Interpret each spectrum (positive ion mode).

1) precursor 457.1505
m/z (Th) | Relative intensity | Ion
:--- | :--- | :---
189.0650 | 6 | C10H9N2O2+
195.0906 | 2 | C13H11N2+
199.0503 | 2 | C11H7N2O2+
205.1222 | 3 | 
211.0869 | 25 | C13H11N2O+
229.0601 | 29 | C12H9N2O3+
241.0582 | 9 | 
269.0914 | 19 | C15H13N2O3+ (loss of C10H8N2O2)
290.2214 | 3 | 
301.1382 | 2 | 
373.1266 | 4 | 
395.1521 | 29 | 
413.1535 | 4 | 
439.1405 | 25 | C25H19N4O4+ (loss of H2O)
439.2607 | 1 | 
439.2861 | 3 | 
440.1654 | 2 | 
457.1489 | 100 | C25H21N4O5+ (precursor)
Assignment: Tentative composition C25H21N4O5+. Confidence 0.80. RT = 6.4 min

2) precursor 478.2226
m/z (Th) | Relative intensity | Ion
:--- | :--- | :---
93.0697 | 23 | C7H9+
105.0698 | 5 | C8H9+
107.0488 | 7 | C7H7O+
125.0597 | 4 | C7H9O2+
128.0710 | 7 | C6H10NO2+
133.0649 | 11 | C9H9O+
137.0592 | 5 | C8H9O2+
159.1154 | 17 | 
171.1164 | 14 | C13H15+
173.1306 | 8 | 
183.1159 | 9 | C14H15+
185.0951 | 5 | C13H13O+
199.1119 | 60 | C14H15O+
201.1273 | 15 | C14H17O+
227.1058 | 52 | C15H15O2+
234.1124 | 100 | C13H16NO3+
245.1176 | 11 | C15H17O3+
Assignment: Tentative composition C28H32NO6+. Confidence 0.72. RT = 6.4 min

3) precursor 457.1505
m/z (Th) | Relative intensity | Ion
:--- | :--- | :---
43.0178 | 9 | C2H3O+
103.0532 | 6 | C8H7+
115.0529 | 6 | 
130.0283 | 7 | 
130.0638 | 8 | 
147.0531 | 7 | 
171.0547 | 12 | C10H7N2O+
172.0740 | 7 | 
173.0701 | 8 | C10H9N2O+
183.0934 | 14 | 
195.0912 | 100 | C13H11N2+
197.1046 | 13 | 
199.0497 | 7 | C11H7N2O2+
203.0830 | 9 | 
211.0858 | 60 | C13H11N2O+
223.0854 | 36 | 
224.0898 | 12 | 
234.1021 | 7 | C15H12N3+
241.0582 | 10 | 
312.1147 | 7 | 
339.1596 | 7 | C22H19N4+ (loss of C3H2O5)
365.1437 | 6 | 
Assignment: C25H21N4O5+; most likely C25H20N4O5 as [M+H]+. No structure assigned. Confidence 0.76. RT = 6.4 min.
Ranked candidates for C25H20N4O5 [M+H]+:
  Tryptoquivaline K, CC(=O)N1C2N(C(=O)C13CC3)c1ccccc1C21CC(n2cnc3ccccc3c2=O)C(=O)O1: 0.39
  none of these: 0.61

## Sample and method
Sample origin: Penicillium atrosanguineum
Instrument: 6545 Q-TOF LC/MS
Preparation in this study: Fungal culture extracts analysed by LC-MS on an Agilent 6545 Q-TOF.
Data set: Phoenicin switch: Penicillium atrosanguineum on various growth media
